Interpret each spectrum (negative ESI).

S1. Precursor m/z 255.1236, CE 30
53.974 (70), 87.009 (100, C3H3O3-)
Ion formula C13H19O5-; adduct and structure open. This scan alone may not settle the call. Estimated probability 0.91. The spectrum may be mixed. Observed at 1.6 min.

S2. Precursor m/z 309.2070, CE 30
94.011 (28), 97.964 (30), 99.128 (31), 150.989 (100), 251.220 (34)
Ion formula probably C18H29O4-. This scan alone may not settle the call. Much of the strong signal is not assigned to this ion. The spectrum may be mixed. Observed at 1.6 min.

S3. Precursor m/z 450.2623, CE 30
55.920 (46), 59.014 (48, C2H3O2-), 61.988 (66), 68.014 (38, C3H2NO-), 152.996 (100, C3H6O5P-), 171.007 (75, C3H8O6P-), 189.199 (42), 211.159 (44)
Ion formula probably C21H41NO7P-. This scan alone may not settle the call. Estimated probability 0.75. Observed at 1.6 min.

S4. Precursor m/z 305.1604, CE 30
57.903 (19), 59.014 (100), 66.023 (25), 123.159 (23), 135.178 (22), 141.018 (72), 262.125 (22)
Ion formula C14H25O7-; adduct and structure open. Another ion of the same compound would help confirm this. Much of the strong signal is not assigned to this ion. The spectrum may be mixed. Observed at 1.6 min.

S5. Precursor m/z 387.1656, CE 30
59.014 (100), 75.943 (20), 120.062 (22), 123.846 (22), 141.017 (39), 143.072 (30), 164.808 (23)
Ion formula probably C18H27O9-. This scan alone may not settle the call. The spectrum may be mixed. Observed at 1.6 min.

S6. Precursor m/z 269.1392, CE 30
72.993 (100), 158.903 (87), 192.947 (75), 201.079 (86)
Ion formula probably C14H21O5-. The spectrum may be mixed. Observed at 1.6 min.

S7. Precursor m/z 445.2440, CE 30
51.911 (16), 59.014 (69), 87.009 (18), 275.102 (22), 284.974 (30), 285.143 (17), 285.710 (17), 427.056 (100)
Ion formula probably C22H37O9-. Another ion of the same compound would help confirm this. Much of the strong signal is not assigned to this ion. The spectrum may be mixed. Observed at 1.6 min.

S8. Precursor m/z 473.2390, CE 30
59.014 (100, C2H3O2-), 87.009 (11, C3H3O3-), 97.016 (7), 154.019 (7), 408.076 (8)
Ion formula probably C23H37O10-. Another ion of the same compound would help confirm this. Estimated probability 0.82. The spectrum may be mixed. Observed at 1.6 min.

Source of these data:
Organism: Caenorhabditis elegans
Mass spectrometer: Thermo Orbitrap ID-X Tribrid
Study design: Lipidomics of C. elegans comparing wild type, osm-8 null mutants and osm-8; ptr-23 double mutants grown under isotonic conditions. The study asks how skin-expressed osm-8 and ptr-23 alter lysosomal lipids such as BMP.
Time: day 1 adult
Medium: NGM plates with OP50, 51 mM NaCl
Method: negative mode lipidomics, C18
Material: whole worms (day 1 adults)
Genotype: wild type
Project: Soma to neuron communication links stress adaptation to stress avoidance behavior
